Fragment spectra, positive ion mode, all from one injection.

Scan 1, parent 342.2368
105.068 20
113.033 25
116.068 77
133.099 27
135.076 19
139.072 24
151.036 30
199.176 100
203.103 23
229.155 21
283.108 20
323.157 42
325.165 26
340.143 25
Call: Best ion formula, uncertain: C17H32N3O4+. A better scan would help confirm this. Eluted at 2.7 min.

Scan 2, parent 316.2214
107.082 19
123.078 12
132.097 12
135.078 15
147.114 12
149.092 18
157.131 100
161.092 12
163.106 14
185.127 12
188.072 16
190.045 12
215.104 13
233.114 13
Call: Fragments with one fitting formula: 149.092 C5H13N2O3+. Formula: undetermined. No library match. Eluted at 2.9 min.

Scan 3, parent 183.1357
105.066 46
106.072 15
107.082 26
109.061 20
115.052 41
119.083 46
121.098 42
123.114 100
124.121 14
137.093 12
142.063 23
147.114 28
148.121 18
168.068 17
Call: Neutral losses: 2 H2O to 147.114, C2H6O to 137.093, C2H4O2 to 123.114. Formula: undetermined. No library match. Eluted at 2.8 min.

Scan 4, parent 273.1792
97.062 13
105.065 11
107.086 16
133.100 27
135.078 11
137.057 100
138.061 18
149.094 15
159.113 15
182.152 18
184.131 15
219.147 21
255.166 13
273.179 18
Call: Best ion formula, uncertain: C13H25N2O4+. A better scan would help confirm this. Eluted at 2.7 min.

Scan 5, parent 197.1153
95.046 15 C4H8NaO+ (loss of C5H10O2)
97.064 11 C6H9O+ (loss of C3H9NaO2)
105.068 13
107.083 15
109.064 21 C7H9O+ (loss of C2H9NaO2)
109.098 37
113.056 13
119.084 25
121.063 12 C6H10NaO+ (loss of C3H8O2)
122.069 30
133.099 22
135.076 16
137.094 100 C7H14NaO+ (loss of C2H4O2)
149.096 11
Call: Best ion formula, uncertain: C9H18NaO3+. A better scan would help confirm this. (p = 0.79). Eluted at 2.8 min.

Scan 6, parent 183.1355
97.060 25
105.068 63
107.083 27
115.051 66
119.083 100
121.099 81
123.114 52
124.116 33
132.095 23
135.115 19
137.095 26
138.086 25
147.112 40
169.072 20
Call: Best ion formula, uncertain: C9H20NaO2+. Eluted at 2.8 min.

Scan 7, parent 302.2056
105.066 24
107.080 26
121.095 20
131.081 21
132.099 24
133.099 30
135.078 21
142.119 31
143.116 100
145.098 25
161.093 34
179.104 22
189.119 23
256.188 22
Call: Best ion formula, uncertain: C14H28N3O4+. A better scan would help confirm this. Eluted at 2.9 min.

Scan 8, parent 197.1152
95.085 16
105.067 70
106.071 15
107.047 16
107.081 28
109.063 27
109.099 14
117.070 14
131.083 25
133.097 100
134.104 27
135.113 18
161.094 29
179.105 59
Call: Best ion formula, uncertain: C9H18NaO3+. Eluted at 2.9 min.

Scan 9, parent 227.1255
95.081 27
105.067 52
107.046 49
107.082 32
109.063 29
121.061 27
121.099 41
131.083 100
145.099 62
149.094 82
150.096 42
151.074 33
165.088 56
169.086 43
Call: Fragments with one fitting formula: 169.086 C9H13O3+. Ranked ion formulas (unconfirmed): C10H20NaO4+ 0.09. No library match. Eluted at 2.7 min.

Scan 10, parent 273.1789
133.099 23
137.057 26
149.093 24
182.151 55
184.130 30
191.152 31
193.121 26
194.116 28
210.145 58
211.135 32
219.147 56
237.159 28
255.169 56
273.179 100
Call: Neutral losses: H2O to 255.169, 2 H2O to 237.159, 3 H2O to 219.147. Formula: undetermined. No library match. Eluted at 2.6 min.

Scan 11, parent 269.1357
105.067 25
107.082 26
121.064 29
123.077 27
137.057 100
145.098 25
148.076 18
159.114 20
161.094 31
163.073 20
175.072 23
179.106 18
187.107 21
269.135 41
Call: Neutral losses: C6H10O5 to 107.082. Formula: undetermined. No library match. Eluted at 2.7 min.

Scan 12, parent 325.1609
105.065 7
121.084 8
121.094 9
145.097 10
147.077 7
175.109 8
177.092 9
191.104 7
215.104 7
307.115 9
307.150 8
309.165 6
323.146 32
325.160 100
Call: Best ion formula, uncertain: C15H26NaO6+. A better scan would help confirm this. Eluted at 2.8 min.

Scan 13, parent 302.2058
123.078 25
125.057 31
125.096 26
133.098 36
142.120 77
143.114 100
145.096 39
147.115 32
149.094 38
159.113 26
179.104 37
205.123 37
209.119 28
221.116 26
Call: Best ion formula, uncertain: C14H28N3O4+. A better scan would help confirm this. Eluted at 2.9 min.

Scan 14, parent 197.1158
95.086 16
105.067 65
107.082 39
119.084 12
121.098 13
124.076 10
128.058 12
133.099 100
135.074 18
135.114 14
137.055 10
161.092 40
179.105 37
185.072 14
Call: Best ion formula, uncertain: C11H17O3+. This spectrum alone may not be enough to confirm it. Some main peaks are unassigned, so the spectrum may be mixed. Eluted at 2.9 min.

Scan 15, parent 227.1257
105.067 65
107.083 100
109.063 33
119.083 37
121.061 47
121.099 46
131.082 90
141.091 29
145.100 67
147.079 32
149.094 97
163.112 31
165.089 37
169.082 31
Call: Formula: undetermined. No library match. Eluted at 2.7 min.

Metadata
Organism or sample type: Atta texana
Acquired on: maXis
Setting: fungus garden layer A
Material: fungus garden
Extract: dichloromethane-methanol (2:1)
Method: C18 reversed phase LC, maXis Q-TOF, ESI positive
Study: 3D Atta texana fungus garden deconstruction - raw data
